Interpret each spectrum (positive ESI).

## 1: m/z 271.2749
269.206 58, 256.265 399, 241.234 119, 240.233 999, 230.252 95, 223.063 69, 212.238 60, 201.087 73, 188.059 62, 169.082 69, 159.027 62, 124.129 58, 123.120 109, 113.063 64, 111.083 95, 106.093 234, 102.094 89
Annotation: Ion C16H35N2O+, likely [M+H]+ of C16H34N2O; structure open. A better scan would help confirm this. Estimated probability 0.87. Retention 4.9 min.
Assigned peaks: 240.233 C15H30NO+; 212.238 C14H30N+

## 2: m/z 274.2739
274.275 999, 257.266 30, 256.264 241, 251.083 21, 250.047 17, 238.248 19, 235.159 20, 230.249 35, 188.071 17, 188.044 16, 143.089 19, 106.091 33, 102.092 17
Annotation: Composition C16H36NO2+; not identified further. A better scan would help confirm this. Estimated probability 0.94. Retention 4.9 min.
Assigned peaks: 274.275 C16H36NO2+ (precursor); 256.264 C16H34NO+; 230.249 C14H32NO+; 102.092 C5H12NO+
Ranked candidates: Palmitic acid, CCCCCCCCCCCCCCCC(=O)O as [M+NH4]+, p=27%; Lauryldiethanolamine, CCCCCCCCCCCCN(CCO)CCO as [M+H]+, p=4%; not listed, p=69%

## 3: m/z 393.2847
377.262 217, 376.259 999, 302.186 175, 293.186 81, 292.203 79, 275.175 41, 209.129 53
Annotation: Tentatively CC(C)(C)C(=O)Nc1cc(NC(=O)C(C)(C)C)cc(NC(=O)C(C)(C)C)c1 (C21H33N3O3, [M+NH4]+). Estimated probability 0.67. Retention 5.2 min.
Assigned peaks: 376.259 C21H34N3O3+; 293.186 C16H25N2O3+; 292.203 C16H26N3O2+; 275.175 C16H23N2O2+; 209.129 C11H17N2O2+
Ranked candidates for C21H33N3O3 [M+NH4]+: CC(C)(C)C(=O)Nc1cc(NC(=O)C(C)(C)C)cc(NC(=O)C(C)(C)C)c1, p=67%; N-[3,5-bis(2-methylbutanoylamino)phenyl]-2-methylbutanamide, CCC(C)C(=O)Nc1cc(NC(=O)C(C)CC)cc(NC(=O)C(C)CC)c1, p=5%; not listed, p=28%

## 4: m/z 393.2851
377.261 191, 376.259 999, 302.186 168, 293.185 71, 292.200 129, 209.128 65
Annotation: Tentatively CC(C)(C)C(=O)Nc1cc(NC(=O)C(C)(C)C)cc(NC(=O)C(C)(C)C)c1 (C21H33N3O3, [M+NH4]+). Estimated probability 0.67. Retention 5.2 min.
Assigned peaks: 376.259 C21H34N3O3+; 293.185 C16H25N2O3+; 209.128 C11H17N2O2+
Ranked candidates for C21H33N3O3 [M+NH4]+: CC(C)(C)C(=O)Nc1cc(NC(=O)C(C)(C)C)cc(NC(=O)C(C)(C)C)c1, p=67%; N-[3,5-bis(2-methylbutanoylamino)phenyl]-2-methylbutanamide, CCC(C)C(=O)Nc1cc(NC(=O)C(C)CC)cc(NC(=O)C(C)CC)c1, p=5%; not listed, p=28%

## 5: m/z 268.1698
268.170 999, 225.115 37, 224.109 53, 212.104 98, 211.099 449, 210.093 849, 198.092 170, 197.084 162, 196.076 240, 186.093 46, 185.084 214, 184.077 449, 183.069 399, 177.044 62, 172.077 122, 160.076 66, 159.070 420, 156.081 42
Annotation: Formula candidates: C18H22NO+ 0.88. Top candidate: [M+H]+ of C18H21NO. Assuming C18H22NO+: fragments: 224.109 C15H14NO+, 210.093 C14H12NO+, 198.092 C13H12NO+, 196.076 C13H10NO+, 186.093 C12H12NO+, 184.077 C12H10NO+, 172.077 C11H10NO+, 156.081 C11H10N+. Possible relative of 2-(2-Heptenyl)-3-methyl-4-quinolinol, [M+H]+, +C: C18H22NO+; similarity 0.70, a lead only. Retention 5.3 min.

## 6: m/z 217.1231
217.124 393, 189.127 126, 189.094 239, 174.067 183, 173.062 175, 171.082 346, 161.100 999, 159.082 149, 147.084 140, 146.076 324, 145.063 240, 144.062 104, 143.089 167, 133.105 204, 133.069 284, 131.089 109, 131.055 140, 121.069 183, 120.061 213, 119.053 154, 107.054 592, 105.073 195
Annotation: Best ion formula, uncertain: C14H17O2+. A better scan would help confirm this. Some main peaks are unassigned, so the spectrum may be mixed. Retention 5.3 min.

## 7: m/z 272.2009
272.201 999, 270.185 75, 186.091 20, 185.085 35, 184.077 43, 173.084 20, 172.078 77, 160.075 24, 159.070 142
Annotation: Tentatively 2-Nonylquinolin-4(1h)-One, CCCCCCCCCc1cc(=O)c2ccccc2[nH]1 (C18H25NO, [M+H]+). Retention 5.4 min.

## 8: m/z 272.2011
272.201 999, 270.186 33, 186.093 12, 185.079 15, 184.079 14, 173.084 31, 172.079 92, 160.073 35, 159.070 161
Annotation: Composition C18H26NO+; not identified further. A better scan would help confirm this. Retention 5.5 min.

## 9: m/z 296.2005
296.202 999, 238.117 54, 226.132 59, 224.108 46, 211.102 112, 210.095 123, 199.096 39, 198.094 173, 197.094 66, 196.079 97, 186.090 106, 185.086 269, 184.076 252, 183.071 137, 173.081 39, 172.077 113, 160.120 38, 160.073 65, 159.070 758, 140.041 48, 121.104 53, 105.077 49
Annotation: Formula candidates: C20H26NO+ 0.91. Top candidate: [M+H]+ of C20H25NO. Assuming C20H26NO+: main product ions: 224.108 C15H14NO+, 198.094 C13H12NO+, 184.076 C12H10NO+, 172.077 C11H10NO+. Retention 5.6 min.

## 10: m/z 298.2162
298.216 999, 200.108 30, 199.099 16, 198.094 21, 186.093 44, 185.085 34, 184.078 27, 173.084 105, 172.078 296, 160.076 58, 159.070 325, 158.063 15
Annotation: Tentatively CCCCCCCCC=CCc1cc(=O)c2ccccc2[nH]1 or a related isomer (C20H27NO, [M+H]+). Estimated probability 0.53. Retention 5.7 min.
Assigned peaks: 298.216 C20H28NO+ (precursor); 200.108 C13H14NO+; 198.094 C13H12NO+; 186.093 C12H12NO+; 184.078 C12H10NO+; 172.078 C11H10NO+
Ranked candidates for C20H27NO [M+H]+: CCCCCCCCC=CCc1cc(=O)c2ccccc2[nH]1, p=53%; 2-[(E)-dec-1-enyl]-1-methylquinolin-4-one, CCCCCCCCC=Cc1cc(=O)c2ccccc2n1C, p=6%; 2-octyl-1-prop-1-enylquinolin-4-one, CC=Cn1c(CCCCCCCC)cc(=O)c2ccccc21, p=4%; not listed, p=37%

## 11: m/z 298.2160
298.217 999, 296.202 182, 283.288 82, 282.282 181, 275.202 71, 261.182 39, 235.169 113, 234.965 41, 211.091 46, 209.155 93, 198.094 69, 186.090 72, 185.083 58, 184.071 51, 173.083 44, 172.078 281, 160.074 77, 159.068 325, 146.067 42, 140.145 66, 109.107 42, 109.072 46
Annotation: Ion C20H28NO+, likely [M+H]+ of C20H27NO; structure open. Retention 5.9 min.

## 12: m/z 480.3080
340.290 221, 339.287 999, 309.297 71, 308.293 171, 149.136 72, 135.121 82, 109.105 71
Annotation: Composition C23H47NO7P+; not identified further. A better scan would help confirm this. Retention 6.1 min.

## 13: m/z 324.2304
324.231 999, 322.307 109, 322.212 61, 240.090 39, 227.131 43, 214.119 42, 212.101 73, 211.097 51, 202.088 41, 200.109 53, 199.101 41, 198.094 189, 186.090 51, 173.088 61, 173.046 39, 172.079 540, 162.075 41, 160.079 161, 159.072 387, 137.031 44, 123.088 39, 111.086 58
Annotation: Best ion formula, uncertain: C22H30NO+. Some main peaks are unassigned, so the spectrum may be mixed. Retention 6.1 min.

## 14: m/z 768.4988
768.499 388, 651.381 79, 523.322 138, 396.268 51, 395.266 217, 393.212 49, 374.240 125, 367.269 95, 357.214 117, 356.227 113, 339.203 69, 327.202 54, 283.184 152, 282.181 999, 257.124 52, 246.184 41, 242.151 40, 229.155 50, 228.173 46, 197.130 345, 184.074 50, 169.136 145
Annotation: Best ion formula, uncertain: C36H66N9O9+. Estimated probability 0.55. Retention 6.5 min.
Assigned peaks: 768.499 C36H66N9O9+ (precursor); 651.381 C30H51N8O8+; 523.322 C20H43N8O8+; 242.151 C11H20N3O3+; 229.155 C11H21N2O3+; 197.130 C10H17N2O2+; 169.136 C9H17N2O+

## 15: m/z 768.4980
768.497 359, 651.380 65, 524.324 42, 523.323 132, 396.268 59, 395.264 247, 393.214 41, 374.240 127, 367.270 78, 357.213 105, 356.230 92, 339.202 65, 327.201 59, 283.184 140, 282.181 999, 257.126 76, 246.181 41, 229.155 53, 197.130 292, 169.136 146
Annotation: Best ion formula, uncertain: C36H66N9O9+. Estimated probability 0.55. Retention 6.5 min.
Assigned peaks: 768.497 C36H66N9O9+ (precursor); 651.380 C31H51N6O9+; 197.130 C10H17N2O2+; 169.136 C9H17N2O+

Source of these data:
Organism or sample type: Trachymyrmex septentrionalis
Mass spectrometer: impact
Preparation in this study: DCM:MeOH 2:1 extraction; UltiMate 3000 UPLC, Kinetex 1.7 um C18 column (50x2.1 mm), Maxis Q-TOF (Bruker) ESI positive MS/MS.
Sample: extract: dichloromethane-methanol 2:1; treatment: control (PBS)
Dataset: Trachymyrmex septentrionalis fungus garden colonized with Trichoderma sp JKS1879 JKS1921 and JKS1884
